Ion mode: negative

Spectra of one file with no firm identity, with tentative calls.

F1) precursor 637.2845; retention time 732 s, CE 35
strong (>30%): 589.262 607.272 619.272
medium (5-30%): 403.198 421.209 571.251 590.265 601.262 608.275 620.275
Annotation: Tentative composition C28H41N6O11-.
Fragment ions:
  619.272: C28H39N6O10- (H2O lost)
  607.272: C27H39N6O10- (CH2O lost)
  601.262: C28H37N6O9- (2 H2O lost)
  589.262: C27H37N6O9- (CH4O2 lost)
  571.251: C27H35N6O8- (CH6O3 lost)

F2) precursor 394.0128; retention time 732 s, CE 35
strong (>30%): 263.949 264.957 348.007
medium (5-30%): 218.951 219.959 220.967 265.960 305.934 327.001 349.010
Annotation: Reads as inorganic or metal-containing ion.

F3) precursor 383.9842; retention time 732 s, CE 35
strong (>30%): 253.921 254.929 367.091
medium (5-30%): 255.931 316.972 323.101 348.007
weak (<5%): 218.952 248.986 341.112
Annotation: Reads as inorganic or metal-containing ion.

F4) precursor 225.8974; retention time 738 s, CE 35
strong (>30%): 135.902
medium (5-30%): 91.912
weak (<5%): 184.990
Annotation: Reads as inorganic or metal-containing ion.

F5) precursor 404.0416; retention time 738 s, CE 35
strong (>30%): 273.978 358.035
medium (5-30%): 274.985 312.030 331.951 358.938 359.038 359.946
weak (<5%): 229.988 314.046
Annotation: Likely iron adduct ion: FeC14H20O10-.

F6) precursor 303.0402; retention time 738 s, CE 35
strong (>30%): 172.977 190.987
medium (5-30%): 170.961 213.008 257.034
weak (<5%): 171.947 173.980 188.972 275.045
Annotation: Reads as inorganic or metal-containing ion.

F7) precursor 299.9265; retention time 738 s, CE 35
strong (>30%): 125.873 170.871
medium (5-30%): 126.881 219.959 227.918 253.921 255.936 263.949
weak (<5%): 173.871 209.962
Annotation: Reads as inorganic or metal-containing ion.

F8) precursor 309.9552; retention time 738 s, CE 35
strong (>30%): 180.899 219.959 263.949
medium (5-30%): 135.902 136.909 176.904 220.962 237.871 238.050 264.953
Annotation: Reads as inorganic or metal-containing ion.

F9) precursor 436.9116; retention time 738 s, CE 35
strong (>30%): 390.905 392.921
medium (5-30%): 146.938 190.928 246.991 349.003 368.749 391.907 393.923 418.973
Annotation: Reads as inorganic or metal-containing ion.

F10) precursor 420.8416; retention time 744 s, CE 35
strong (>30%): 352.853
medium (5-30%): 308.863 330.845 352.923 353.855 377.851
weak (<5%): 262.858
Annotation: Reads as inorganic or metal-containing ion.

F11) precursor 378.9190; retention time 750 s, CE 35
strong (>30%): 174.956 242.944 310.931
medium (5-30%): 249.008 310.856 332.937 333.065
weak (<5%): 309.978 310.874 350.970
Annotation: Reads as inorganic or metal-containing ion.

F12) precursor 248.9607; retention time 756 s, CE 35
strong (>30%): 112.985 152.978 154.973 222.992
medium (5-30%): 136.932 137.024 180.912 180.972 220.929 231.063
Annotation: Reads as inorganic or metal-containing ion.

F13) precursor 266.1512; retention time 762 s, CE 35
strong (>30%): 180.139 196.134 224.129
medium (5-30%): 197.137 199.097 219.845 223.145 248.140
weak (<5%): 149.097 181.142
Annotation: C13H20N3O3-; most likely C13H21N3O3 as [M-H]-. No structure assigned.
Fragment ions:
  248.140: C13H18N3O2- (H2O lost)
  224.129: C12H18NO3- (CH2N2 lost)
  223.145: C12H19N2O2- (HNCO lost)
  196.134: C11H18NO2- (C2H2N2O lost)
  180.139: C11H18NO- (C2H2N2O2 lost)

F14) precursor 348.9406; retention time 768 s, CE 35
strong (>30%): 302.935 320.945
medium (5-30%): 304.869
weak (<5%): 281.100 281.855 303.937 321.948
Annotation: Reads as inorganic or metal-containing ion.

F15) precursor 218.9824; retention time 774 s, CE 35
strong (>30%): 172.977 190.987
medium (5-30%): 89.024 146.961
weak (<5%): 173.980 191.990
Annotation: Reads as inorganic or metal-containing ion.

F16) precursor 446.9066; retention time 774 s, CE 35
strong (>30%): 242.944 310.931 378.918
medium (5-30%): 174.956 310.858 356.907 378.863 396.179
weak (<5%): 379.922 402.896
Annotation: Reads as inorganic or metal-containing ion.

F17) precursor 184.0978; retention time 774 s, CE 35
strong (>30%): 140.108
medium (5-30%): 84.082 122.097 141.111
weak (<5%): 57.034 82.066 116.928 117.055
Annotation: C9H14NO3-; most likely C9H15NO3 as [M-H]-. No structure assigned.
Fragment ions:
  140.108: C8H14NO- (CO2 lost)
  122.097: C8H12N- (CH2O3 lost)
  84.082: C5H10N-
Candidates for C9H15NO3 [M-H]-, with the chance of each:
  6-methyl-3-(2-methylpropyl)morpholine-2,5-dione, CC(C)CC1NC(=O)C(C)OC1=O (0.19)
  4-methyl-2-(prop-2-enoylamino)pentanoic acid, C=CC(=O)NC(CC(C)C)C(=O)O (0.17)
  CC(C)CC1=NOC(C)(C(=O)O)C1 (0.08)
  5-acetyl-4-butyl-1,3-oxazolidin-2-one, CCCCC1NC(=O)OC1C(C)=O (0.04)
  3-butyl-5-methyl-4H-1,2-oxazole-5-carboxylic acid, CCCCC1=NOC(C)(C(=O)O)C1 (0.04)
  none of these (0.48)

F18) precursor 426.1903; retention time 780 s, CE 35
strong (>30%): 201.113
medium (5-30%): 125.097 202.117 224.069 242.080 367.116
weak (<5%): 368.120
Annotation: Tentatively the lipid LPC 9:1;O2 (C17H34NO9P, [M-H]-).
Fragment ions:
  367.116: C14H24O9P- (C3H9N lost)
  242.080: C7H17NO6P-
  224.069: C7H15NO5P-
  201.113: C10H17O4-
  125.097: C8H13O-

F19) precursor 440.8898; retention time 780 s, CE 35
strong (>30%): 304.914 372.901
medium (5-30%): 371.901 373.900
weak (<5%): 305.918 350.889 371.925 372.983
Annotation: Reads as inorganic or metal-containing ion.

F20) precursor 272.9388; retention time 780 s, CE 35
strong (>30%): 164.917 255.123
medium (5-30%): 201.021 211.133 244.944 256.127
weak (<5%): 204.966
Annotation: Reads as inorganic or metal-containing ion. This scan alone may not settle the call.

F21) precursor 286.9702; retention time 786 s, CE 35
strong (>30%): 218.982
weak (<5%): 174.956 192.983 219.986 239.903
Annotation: Reads as inorganic or metal-containing ion.

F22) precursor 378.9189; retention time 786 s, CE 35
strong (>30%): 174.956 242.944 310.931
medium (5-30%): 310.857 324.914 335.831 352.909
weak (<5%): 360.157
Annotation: Reads as inorganic or metal-containing ion.

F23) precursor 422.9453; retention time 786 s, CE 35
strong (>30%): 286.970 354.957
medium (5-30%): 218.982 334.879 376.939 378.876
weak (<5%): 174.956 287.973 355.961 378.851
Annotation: Reads as inorganic or metal-containing ion.

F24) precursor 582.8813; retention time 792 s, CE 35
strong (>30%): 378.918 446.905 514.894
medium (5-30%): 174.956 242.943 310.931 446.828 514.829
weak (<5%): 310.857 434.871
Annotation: Reads as inorganic or metal-containing ion.

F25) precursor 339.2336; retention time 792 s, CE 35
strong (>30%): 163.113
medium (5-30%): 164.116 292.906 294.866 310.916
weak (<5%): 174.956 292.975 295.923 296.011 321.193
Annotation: C23H31O2-; most likely C23H32O2 as [M-H]-. No structure assigned. Likely class: Benzene and substituted derivatives.
Fragment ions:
  163.113: C11H15O-
Candidates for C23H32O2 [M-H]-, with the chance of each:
  2,2`-Methylenebis(6-tert-butyl-p-cresol), Cc1cc(Cc2cc(C)cc(C(C)(C)C)c2O)c(O)c(C(C)(C)C)c1 (0.44)
  none of these (0.56)

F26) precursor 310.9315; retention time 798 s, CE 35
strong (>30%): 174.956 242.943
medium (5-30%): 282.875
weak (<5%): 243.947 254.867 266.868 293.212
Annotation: Reads as inorganic or metal-containing ion.

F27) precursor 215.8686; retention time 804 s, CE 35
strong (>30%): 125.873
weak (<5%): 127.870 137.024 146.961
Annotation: Reads as inorganic or metal-containing ion.

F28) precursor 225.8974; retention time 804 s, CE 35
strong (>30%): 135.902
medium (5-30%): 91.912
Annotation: Reads as inorganic or metal-containing ion.

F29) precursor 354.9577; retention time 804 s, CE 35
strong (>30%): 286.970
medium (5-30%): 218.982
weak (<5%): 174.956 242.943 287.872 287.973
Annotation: Reads as inorganic or metal-containing ion.

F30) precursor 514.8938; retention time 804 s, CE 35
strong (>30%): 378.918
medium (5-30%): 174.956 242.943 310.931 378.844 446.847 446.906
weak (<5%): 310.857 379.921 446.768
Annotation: Reads as inorganic or metal-containing ion.

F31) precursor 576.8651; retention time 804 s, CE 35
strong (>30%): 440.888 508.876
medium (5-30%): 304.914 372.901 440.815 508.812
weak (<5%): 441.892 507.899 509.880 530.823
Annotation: Reads as inorganic or metal-containing ion.

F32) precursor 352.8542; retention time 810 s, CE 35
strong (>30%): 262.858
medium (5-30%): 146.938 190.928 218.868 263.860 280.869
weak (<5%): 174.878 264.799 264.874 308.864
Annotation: Reads as inorganic or metal-containing ion.

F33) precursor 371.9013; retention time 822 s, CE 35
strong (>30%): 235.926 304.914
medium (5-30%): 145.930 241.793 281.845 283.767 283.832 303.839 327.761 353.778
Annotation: Reads as inorganic or metal-containing ion.

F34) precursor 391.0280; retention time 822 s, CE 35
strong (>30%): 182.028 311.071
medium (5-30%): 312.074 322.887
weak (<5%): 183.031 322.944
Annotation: Tentative composition C13H15N2O8S2-. Likely class: Carboxylic acids and derivatives.
Fragment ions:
  311.071: C13H15N2O5S- (SO3 lost)
  182.028: C8H8NO2S-
Candidates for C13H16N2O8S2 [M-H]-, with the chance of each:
  CC(=O)Nc1ccc(OS(=O)(=O)O)c(SCC(NC(C)=O)C(=O)O)c1 (in silico) (0.08)
  Epithienamycin E, CC(=O)NC=CSC1=C(C(=O)O)N2C(=O)C(C(C)OS(=O)(=O)O)C2C1 (0.07)
  none of these (0.85)
